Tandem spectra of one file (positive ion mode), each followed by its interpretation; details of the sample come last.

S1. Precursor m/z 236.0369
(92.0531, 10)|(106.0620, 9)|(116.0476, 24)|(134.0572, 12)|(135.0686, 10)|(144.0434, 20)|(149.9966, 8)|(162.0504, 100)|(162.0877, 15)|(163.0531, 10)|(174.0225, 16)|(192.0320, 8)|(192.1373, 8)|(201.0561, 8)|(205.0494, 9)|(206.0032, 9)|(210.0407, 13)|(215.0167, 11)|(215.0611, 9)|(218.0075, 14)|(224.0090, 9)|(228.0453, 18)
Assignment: Best ion formula, uncertain: C11H10NO3S+. Retention 2.8 min.

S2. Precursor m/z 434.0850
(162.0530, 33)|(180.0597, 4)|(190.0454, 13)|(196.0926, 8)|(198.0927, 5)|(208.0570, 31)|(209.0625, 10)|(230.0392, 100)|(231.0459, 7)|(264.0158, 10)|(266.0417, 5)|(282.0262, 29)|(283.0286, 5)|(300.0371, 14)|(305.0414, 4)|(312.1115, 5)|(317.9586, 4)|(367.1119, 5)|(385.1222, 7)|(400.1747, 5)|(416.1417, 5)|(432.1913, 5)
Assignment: Ranked ion formulas (unconfirmed): C23H16NO8+ (score 0.32, explains 77%); C15H20N3O10S+ (score 0.19, explains 80%). Retention 2.8 min.

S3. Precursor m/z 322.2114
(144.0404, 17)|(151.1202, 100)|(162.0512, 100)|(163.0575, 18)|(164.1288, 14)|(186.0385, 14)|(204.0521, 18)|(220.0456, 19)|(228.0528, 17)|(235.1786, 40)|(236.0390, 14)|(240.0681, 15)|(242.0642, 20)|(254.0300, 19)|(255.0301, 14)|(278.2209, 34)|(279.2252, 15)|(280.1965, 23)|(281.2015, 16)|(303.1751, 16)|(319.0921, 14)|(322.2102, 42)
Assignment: Best ion formula, uncertain: C17H28N3O3+. Some main peaks are unassigned, so the spectrum may be mixed. Retention 2.9 min.

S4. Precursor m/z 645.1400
(116.0682, 6)|(149.0562, 100) [C7H10NaO2+]|(162.0506, 14)|(190.0437, 8)|(208.0563, 17)|(230.0418, 23)|(315.1253, 13)|(334.0672, 6)|(337.1084, 7)|(367.1172, 8)|(385.1218, 7)|(393.0933, 8)|(412.0781, 8)|(419.0776, 7)|(437.0781, 73) [C21H18NaO9+]|(438.0817, 24)|(439.0824, 11)|(440.1162, 7)|(453.0572, 9) [C17H18NaO13+]|(454.0676, 7)|(455.0877, 12) [C21H20NaO10+]|(472.0730, 6)
Assignment: Best ion formula, uncertain: C28H30NaO16+. Retention 2.9 min.

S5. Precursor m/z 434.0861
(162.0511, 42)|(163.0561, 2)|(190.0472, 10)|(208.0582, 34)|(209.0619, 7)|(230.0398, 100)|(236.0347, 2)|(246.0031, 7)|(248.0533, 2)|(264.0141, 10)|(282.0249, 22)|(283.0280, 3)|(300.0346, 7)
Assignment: Ranked ion formulas (unconfirmed): C15H20N3O10S+ (score 0.21, explains 94%). Retention 2.9 min.

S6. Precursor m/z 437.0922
(162.0510, 16) [C7H9NNaO2+]|(163.0551, 3)|(190.0478, 2)|(230.0397, 100) [C10H9NNaO4+]|(231.0434, 9)|(246.0061, 3)|(248.0509, 2)|(256.0472, 3)|(264.0144, 4)|(282.0261, 11)|(283.0259, 2)|(300.0385, 2)
Assignment: Best ion formula, uncertain: C20H18N2NaO8+. Retention 2.9 min.

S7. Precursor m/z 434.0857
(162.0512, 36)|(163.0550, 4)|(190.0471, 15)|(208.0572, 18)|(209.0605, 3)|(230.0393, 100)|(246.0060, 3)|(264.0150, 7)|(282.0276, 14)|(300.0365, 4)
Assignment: Ranked ion formulas (unconfirmed): C15H20N3O10S+ (score 0.18, explains 93%). Retention 2.9 min.

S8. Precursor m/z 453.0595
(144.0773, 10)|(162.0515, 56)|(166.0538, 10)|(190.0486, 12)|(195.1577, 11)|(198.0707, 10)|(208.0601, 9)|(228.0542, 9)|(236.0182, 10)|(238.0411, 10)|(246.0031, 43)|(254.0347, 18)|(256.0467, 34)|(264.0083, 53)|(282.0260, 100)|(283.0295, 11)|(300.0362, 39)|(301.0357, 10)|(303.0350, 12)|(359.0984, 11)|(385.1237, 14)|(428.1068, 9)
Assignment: Ranked ion formulas (unconfirmed): C18H17N2O10S+ (score 0.14, explains 89%). Retention 2.9 min.

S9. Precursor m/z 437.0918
(162.0511, 24) [C7H9NNaO2+]|(163.0560, 4)|(230.0395, 100) [C10H9NNaO4+]|(231.0424, 11)|(246.0043, 6)|(256.0499, 3)|(264.0144, 4)|(282.0249, 10)|(300.0360, 3)|(365.0949, 2)
Assignment: Best ion formula, uncertain: C20H18N2NaO8+. Retention 2.9 min.

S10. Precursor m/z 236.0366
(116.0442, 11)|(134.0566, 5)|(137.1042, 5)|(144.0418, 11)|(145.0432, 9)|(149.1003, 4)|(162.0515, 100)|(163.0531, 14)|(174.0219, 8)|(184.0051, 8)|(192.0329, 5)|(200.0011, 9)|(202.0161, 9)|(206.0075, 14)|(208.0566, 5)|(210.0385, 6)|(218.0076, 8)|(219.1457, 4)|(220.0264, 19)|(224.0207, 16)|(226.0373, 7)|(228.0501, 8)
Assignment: Best ion formula, uncertain: C11H10NO3S+. This scan alone may not settle the call. Some main peaks are unassigned, so the spectrum may be mixed. Retention 2.9 min.

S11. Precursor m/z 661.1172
(111.0412, 7)|(162.0507, 17)|(190.0554, 8)|(190.0959, 7)|(208.0585, 9)|(230.1203, 8)|(245.9990, 16) [C8H6O9+•]|(264.0149, 13)|(282.0277, 77)|(300.0358, 33)|(320.1224, 7)|(337.0962, 6)|(365.1306, 7) [C29H17+]|(388.1508, 8)|(453.0591, 100) [C19H17O13+]|(453.2045, 7)|(454.0616, 33)|(455.0676, 10)|(457.0492, 13) [C25H13O9+]|(471.0710, 72)|(472.0739, 25)|(544.1561, 7)
Assignment: Best ion formula, uncertain: C33H25O15+. Retention 3.0 min.

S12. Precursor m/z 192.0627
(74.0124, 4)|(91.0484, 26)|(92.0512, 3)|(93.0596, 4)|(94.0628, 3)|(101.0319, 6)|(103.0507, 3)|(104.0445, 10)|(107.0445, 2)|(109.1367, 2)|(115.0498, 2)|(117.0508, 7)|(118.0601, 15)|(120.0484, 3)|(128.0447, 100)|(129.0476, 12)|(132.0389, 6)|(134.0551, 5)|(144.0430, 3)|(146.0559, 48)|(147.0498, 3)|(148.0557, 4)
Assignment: Losses from the precursor: CH2O2 to 146.0559, CH2O2 + H2O to 128.0447. Retention 3.0 min.

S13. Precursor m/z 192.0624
(91.0510, 11)|(101.0334, 4)|(104.0456, 12) [C5H7NNa+ (C3H4O3 lost)]|(117.0534, 12) [C5H9O3+ (C3H2NNa lost)]|(118.0606, 12) [C6H9NNa+ (C2H2O3 lost)]|(128.0451, 100) [C7H7NNa+ (CH2O2 + H2O lost)]|(129.0469, 17)|(132.0404, 17) [C6H7NNaO+ (C2H4O2 lost)]|(146.0573, 47)|(147.0597, 6)
Assignment: Best ion formula, uncertain: C8H11NNaO3+. Another ion of the same compound would help confirm this. Retention 3.1 min.

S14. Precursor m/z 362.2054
(100.0715, 14)|(103.0476, 8)|(105.0282, 100) [C2H5N2O3+]|(105.0910, 5) [C5H13O2+]|(106.0335, 9)|(116.0637, 11)|(120.0764, 52)|(131.0439, 17) [C4H7N2O3+]|(132.1019, 6)|(135.0552, 6)|(163.0714, 56) [C8H9N3O+•]|(164.0744, 11)|(184.1073, 6)|(201.1371, 31) [C13H17N2+]|(202.1157, 13) [C8H16N3O3+]|(204.0946, 7) [C7H14N3O4+]|(220.1018, 5)|(229.1316, 10) [C14H17N2O+]|(234.0350, 5)|(247.1417, 27) [C14H19N2O2+]|(263.1329, 7)|(299.1572, 5)
Assignment: C19H28N3O4+; most likely C19H27N3O4 as [M+H]+. No structure assigned. This scan alone may not settle the call. Retention 3.4 min.

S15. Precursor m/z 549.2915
(112.0705, 14)|(116.0682, 12)|(117.0702, 7)|(120.0790, 18) [C8H10N+]|(146.0767, 9)|(155.0768, 7)|(182.9714, 7)|(206.1622, 9) [C12H20N3+]|(223.1410, 100) [C12H19N2O2+]|(233.0768, 7)|(242.1086, 11)|(251.0648, 7) [C11H11N2O5+]|(251.1368, 37) [C13H19N2O3+]|(252.1494, 9)|(259.1599, 7)|(263.1294, 20) [C18H17NO+•]|(264.1346, 10)|(287.1558, 12) [C13H23N2O5+]|(337.1037, 68)|(338.1033, 24)|(339.1063, 8)|(398.2089, 8)
Assignment: Best ion formula, uncertain: C27H41N4O8+. This scan alone may not settle the call. Retention 3.6 min.

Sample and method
Organism: Mus musculus
Instrument: maXis
This injection: strain: C57BL/6NHsd; material: feces
Dataset: Letrozole Treated Mice Fecal Metabolome
Accession: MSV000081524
